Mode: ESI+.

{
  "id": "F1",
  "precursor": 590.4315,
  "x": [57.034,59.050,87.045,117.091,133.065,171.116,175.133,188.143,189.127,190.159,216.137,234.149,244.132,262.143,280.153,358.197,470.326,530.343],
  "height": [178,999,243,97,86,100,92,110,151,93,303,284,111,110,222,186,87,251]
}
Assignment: By mass alone: 87.045 C4H7O2+, 59.050 C3H7O+, 57.034 C3H5O+. No formula scored well. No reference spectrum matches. RT 494 s.

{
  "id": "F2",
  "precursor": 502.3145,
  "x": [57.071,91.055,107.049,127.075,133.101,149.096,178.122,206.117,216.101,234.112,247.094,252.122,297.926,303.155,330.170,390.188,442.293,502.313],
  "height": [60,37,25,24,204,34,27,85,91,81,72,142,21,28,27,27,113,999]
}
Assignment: Losses from the precursor: C2H4O2 to 442.293. By mass alone: 133.101 C10H13+, 91.055 C7H7+, 57.071 C4H9+. Ranked ion formulas (unconfirmed): C22H49NO9P+ (score 0.28, explains 90%). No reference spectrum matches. RT 494 s.

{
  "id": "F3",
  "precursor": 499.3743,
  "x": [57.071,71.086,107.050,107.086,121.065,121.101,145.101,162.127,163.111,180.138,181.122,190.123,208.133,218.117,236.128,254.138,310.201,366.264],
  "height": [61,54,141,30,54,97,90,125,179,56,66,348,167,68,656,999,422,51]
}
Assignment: Ion formula probably C27H51N2O6+. RT 495 s.
Annotated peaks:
  366.264 C21H36NO4+
  310.201 C17H28NO4+
  254.138 C13H20NO4+
  236.128 C13H18NO3+
  218.117 C13H16NO2+
  208.133 C12H18NO2+
  190.123 C12H16NO+
  181.122 C11H17O2+
  180.138 C11H18NO+
  163.111 C11H15O+
  162.127 C11H16N+
  145.101 C11H13+
  121.101 C9H13+
  121.065 C8H9O+
  107.050 C7H7O+
  71.086 C5H11+
  57.071 C4H9+

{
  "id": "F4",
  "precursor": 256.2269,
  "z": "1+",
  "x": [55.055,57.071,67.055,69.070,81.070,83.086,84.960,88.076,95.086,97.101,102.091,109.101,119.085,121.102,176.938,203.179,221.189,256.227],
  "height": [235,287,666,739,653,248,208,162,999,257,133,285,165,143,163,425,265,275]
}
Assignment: C15H30NO2+; most likely C15H26O2 as [M+NH4]+. No structure assigned. RT 496 s.
Annotated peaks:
  256.227 precursor
  221.189 C15H25O+ (loss of H2O + NH3)
  203.179 C15H23+ (loss of 2 H2O + NH3)
  121.102 C9H13+
  119.085 C9H11+
  109.101 C8H13+
  97.101 C7H13+
  95.086 C7H11+
  83.086 C6H11+
  81.070 C6H9+
  69.070 C5H9+
  67.055 C5H7+
  57.071 C4H9+
  55.055 C4H7+

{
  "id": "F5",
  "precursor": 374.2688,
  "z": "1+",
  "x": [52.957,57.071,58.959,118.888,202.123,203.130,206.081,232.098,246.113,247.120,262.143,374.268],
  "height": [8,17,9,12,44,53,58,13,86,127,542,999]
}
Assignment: Ion formula probably C23H36NO3+. RT 507 s.
Annotated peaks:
  374.268 precursor
  262.143 C15H20NO3+
  247.120 C14H17NO3+•
  246.113 C14H16NO3+
  206.081 C11H12NO3+
  202.123 C13H16NO+

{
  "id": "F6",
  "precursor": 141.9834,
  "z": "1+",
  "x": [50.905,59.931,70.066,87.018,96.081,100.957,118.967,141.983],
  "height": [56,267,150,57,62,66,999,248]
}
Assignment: Likely inorganic or metal-containing ion. This scan alone may not settle the call. RT 512 s.

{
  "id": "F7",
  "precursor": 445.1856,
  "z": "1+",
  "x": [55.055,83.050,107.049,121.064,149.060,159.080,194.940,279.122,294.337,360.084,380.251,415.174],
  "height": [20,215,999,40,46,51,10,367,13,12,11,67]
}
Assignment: Ion formula probably C24H29O8+. RT 527 s.
Annotated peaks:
  415.174 C23H27O7+ (loss of CH2O)
  279.122 C15H19O5+
  159.080 C11H11O+
  149.060 C9H9O2+
  121.064 C8H9O+
  107.049 C7H7O+
  83.050 C5H7O+

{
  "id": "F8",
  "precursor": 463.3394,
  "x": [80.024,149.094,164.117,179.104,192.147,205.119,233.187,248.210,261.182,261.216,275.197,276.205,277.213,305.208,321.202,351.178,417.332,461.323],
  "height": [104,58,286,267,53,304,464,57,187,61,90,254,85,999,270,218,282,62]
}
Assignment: Ranked ion formulas (unconfirmed): C23H47N2O7+ (score 0.54, explains 85%). If right, neutral C23H46N2O7, [M+H]+. Assuming C23H47N2O7+: peaks explained: 417.332 C22H45N2O5+, 321.202 C14H29N2O6+, 305.208 C14H29N2O5+, 277.213 C13H29N2O4+, 275.197 C13H27N2O4+, 261.216 C13H29N2O3+, 261.182 C12H25N2O4+, 233.187 C11H25N2O3+, 205.119 C8H17N2O4+, 179.104 C6H15N2O4+. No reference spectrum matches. RT 537 s.

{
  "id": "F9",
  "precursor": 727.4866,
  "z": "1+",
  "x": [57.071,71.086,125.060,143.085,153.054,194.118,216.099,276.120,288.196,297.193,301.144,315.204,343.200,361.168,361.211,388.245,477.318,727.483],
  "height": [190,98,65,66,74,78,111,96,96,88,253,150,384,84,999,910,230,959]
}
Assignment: By mass alone: 71.086 C5H11+, 57.071 C4H9+. No formula scored well. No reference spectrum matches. RT 553 s.

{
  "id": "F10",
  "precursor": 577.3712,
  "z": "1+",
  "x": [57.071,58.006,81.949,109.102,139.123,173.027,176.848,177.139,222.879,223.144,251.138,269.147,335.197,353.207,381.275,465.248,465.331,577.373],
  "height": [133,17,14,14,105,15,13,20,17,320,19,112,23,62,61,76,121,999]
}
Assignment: By mass alone: 139.123 C8H15N2+, 57.071 C4H9+. No formula scored well. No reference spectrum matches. RT 561 s.

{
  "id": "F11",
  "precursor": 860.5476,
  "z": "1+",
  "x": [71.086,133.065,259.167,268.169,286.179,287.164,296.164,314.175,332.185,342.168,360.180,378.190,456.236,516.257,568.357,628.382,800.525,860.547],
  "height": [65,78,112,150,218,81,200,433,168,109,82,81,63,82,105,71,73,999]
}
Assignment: Losses from the precursor: C2H4O2 to 800.525. By mass alone: 71.086 C5H11+. No formula scored well. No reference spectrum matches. RT 569 s.

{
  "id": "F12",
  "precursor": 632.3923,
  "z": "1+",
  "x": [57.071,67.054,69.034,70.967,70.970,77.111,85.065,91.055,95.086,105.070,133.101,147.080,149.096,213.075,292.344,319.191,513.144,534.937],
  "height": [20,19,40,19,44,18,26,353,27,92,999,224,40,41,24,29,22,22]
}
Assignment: By mass alone: 133.101 C10H13+, 105.070 C8H9+, 91.055 C7H7+. Ranked ion formulas (unconfirmed): C32H59NO9P+ (score 0.32, explains 81%). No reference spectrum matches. RT 569 s.

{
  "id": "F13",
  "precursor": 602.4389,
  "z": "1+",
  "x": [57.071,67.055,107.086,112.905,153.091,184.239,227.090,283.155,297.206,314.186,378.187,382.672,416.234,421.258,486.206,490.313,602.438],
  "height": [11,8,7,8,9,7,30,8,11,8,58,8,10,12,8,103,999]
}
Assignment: Ion formula probably C34H61NNaO6+. RT 574 s.
Annotated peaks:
  602.438 precursor
  490.313 C26H45NNaO6+
  378.187 C18H29NNaO6+
  283.155 C15H23O5+
  227.090 C9H16NaO5+
  153.091 C9H13O2+
  107.086 C8H11+
  67.055 C5H7+
  57.071 C4H9+

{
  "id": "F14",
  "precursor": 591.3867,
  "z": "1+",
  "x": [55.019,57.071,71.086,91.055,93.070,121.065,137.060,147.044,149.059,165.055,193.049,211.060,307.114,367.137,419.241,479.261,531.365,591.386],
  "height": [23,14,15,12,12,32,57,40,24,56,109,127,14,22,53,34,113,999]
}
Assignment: C32H56NaO8+; most likely C32H56O8 as [M+Na]+. No structure assigned. RT 575 s.
Annotated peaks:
  591.386 precursor
  531.365 C30H52NaO6+ (loss of C2H4O2)
  479.261 C24H40NaO8+
  419.241 C22H36NaO6+
  367.137 C16H24NaO8+
  211.060 C10H11O5+
  193.049 C10H9O4+
  165.055 C9H9O3+
  149.059 C9H9O2+
  147.044 C9H7O2+
  137.060 C8H9O2+
  121.065 C8H9O+
  93.070 C7H9+
  91.055 C7H7+
  71.086 C5H11+
  57.071 C4H9+
  55.019 C3H3O+

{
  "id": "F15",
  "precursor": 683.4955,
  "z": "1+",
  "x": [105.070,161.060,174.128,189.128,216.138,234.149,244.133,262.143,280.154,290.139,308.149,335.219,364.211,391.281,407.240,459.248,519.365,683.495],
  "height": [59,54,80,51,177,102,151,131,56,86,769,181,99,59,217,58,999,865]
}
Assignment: By mass alone: 174.128 C12H16N+, 105.070 C8H9+. No formula scored well. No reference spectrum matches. RT 580 s.

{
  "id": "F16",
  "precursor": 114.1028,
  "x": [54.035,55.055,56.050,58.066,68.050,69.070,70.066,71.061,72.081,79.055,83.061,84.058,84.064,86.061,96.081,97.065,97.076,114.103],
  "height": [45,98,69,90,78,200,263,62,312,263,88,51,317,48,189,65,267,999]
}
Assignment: Ion formula probably C5H12N3+. RT 584 s.
Annotated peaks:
  114.103 precursor
  97.076 C5H9N2+ (loss of NH3)
  83.061 C4H7N2+ (loss of CH5N)
  72.081 C4H10N+ (loss of CH2N2)
  71.061 C3H7N2+ (loss of C2H5N)
  70.066 C4H8N+ (loss of CH4N2)
  68.050 C4H6N+ (loss of CH6N2)
  58.066 C3H8N+ (loss of C2H4N2)
  56.050 C3H6N+ (loss of C2H6N2)
  55.055 C4H7+ (loss of CH5N3)
  54.035 C3H4N+ (loss of C2H8N2)

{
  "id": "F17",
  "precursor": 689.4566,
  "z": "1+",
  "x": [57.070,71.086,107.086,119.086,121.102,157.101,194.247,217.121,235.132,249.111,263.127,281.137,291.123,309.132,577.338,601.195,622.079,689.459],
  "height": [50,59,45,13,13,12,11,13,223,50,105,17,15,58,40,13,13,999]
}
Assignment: By mass alone: 157.101 C12H13+, 121.102 C9H13+, 119.086 C9H11+, 107.086 C8H11+, 71.086 C5H11+, 57.070 C4H9+. No formula scored well. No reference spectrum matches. RT 585 s.

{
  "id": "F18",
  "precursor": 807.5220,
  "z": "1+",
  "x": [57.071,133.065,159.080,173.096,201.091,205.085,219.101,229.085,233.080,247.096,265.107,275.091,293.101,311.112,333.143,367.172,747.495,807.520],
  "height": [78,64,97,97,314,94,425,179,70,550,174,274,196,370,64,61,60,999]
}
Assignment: By mass alone: 57.071 C4H9+. No formula scored well. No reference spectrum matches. RT 591 s.

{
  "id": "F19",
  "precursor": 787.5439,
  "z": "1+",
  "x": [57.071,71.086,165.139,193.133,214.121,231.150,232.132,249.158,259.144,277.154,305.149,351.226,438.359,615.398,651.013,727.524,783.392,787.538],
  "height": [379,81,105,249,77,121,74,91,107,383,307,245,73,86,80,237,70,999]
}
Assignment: Losses from the precursor: C2H4O2 to 727.524. By mass alone: 165.139 C10H17N2+, 71.086 C5H11+, 57.071 C4H9+. No formula scored well. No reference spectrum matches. RT 592 s.

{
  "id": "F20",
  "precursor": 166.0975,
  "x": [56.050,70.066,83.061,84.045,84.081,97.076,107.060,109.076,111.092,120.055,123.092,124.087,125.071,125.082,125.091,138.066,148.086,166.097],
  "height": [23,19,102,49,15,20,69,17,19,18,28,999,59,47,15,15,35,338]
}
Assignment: C8H12N3O+; most likely C8H11N3O as [M+H]+. No structure assigned. RT 612 s.
Possible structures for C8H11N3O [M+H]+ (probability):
  N-(2,5-dimethylpyrimidin-4-yl)acetamide, CC(=O)Nc1nc(C)ncc1C (in silico) (9%)
  CC(=O)Nc1cnc(C)nc1C (in silico) (4%)
  CC(=O)Nc1nc(C)cnc1C (in silico) (4%)
  something else (83%)
Annotated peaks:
  166.097 precursor
  125.071 C6H9N2O+ (loss of C2H3N)
  124.087 C6H10N3+ (loss of C2H2O)
  107.060 C6H7N2+ (loss of C2H5NO)
  84.045 C4H6NO+ (loss of C4H6N2)
  83.061 C4H7N2+ (loss of C4H5NO)

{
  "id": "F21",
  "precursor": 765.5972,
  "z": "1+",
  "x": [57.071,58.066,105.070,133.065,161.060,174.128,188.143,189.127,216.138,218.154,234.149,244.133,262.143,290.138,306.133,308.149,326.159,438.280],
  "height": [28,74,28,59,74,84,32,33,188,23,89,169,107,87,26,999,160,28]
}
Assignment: By mass alone: 174.128 C12H16N+, 58.066 C3H8N+. No formula scored well. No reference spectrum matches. RT 612 s.

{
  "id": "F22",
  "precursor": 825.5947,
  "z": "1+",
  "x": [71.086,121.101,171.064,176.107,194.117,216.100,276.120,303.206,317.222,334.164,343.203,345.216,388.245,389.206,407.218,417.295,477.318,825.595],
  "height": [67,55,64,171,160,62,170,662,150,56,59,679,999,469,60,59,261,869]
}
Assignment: By mass alone: 121.101 C9H13+, 71.086 C5H11+. No formula scored well. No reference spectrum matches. RT 619 s.

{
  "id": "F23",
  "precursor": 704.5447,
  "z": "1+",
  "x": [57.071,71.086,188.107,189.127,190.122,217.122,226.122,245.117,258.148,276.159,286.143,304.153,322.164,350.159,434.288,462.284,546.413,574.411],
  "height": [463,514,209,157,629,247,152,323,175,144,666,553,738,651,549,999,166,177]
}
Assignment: Ranked ion formulas (unconfirmed): C42H74NO7+ (score 0.61, explains 100%). If right, neutral C42H73NO7, [M+H]+. Assuming C42H74NO7+: main product ions: 574.411 C34H56NO6+, 546.413 C33H56NO5+, 462.284 C26H40NO6+, 434.288 C25H40NO5+, 350.159 C18H24NO6+, 322.164 C17H24NO5+, 304.153 C17H22NO4+, 286.143 C17H20NO3+, 276.159 C16H22NO3+, 258.148 C16H20NO2+, 245.117 C15H17O3+, 226.122 C15H16NO+, 217.122 C14H17O2+, 190.122 C12H16NO+, 189.127 C13H17O+, 188.107 C12H14NO+, 71.086 C5H11+, 57.071 C4H9+. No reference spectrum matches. RT 655 s.

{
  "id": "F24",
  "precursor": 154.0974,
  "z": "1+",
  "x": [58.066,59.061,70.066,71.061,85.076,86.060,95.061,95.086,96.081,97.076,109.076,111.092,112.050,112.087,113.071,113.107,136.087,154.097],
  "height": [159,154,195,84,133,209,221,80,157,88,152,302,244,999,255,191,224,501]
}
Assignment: Tentatively N-Acetylhistamine, CC(=O)NCCc1c[nH]cn1 (C7H11N3O, [M+H]+). RT 723 s.
Possible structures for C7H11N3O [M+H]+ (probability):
  N-Acetylhistamine, CC(=O)NCCc1c[nH]cn1 (61%)
  something else (39%)
Annotated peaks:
  154.097 precursor
  136.087 C7H10N3+ (loss of H2O)
  113.071 C5H9N2O+ (loss of C2H3N)
  112.087 C5H10N3+ (loss of C2H2O)
  112.050 C4H6N3O+ (loss of C3H6)
  111.092 C6H11N2+ (loss of HNCO)
  109.076 C6H9N2+ (loss of CH3NO)
  97.076 C5H9N2+ (loss of C2H3NO)
  96.081 C6H10N+ (loss of CH2N2O)
  95.061 C5H7N2+ (loss of C2H5NO)
  86.060 C4H8NO+ (loss of C3H4N2)
  85.076 C4H9N2+ (loss of C3H3NO)
  71.061 C3H7N2+ (loss of C4H5NO)
  70.066 C4H8N+ (loss of C3H4N2O)
  59.061 C2H7N2+ (loss of C5H5NO)
  58.066 C3H8N+ (loss of C4H4N2O)

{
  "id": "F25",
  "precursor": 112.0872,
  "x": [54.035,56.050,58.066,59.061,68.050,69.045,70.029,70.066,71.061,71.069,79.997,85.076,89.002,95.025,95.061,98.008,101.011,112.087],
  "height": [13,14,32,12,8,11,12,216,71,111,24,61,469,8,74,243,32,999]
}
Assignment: Losses from the precursor: NH3 to 95.061, HCN to 85.076. By mass alone: 95.061 C5H7N2+, 85.076 C4H9N2+, 71.061 C3H7N2+, 70.066 C4H8N+, 58.066 C3H8N+. No formula scored well. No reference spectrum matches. RT 724 s.

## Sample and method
Instrument: Q Exactive Plus
Sample: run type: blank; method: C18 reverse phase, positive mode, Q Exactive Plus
Study: Universtiy of Oklahoma USA soils 2019
Accession: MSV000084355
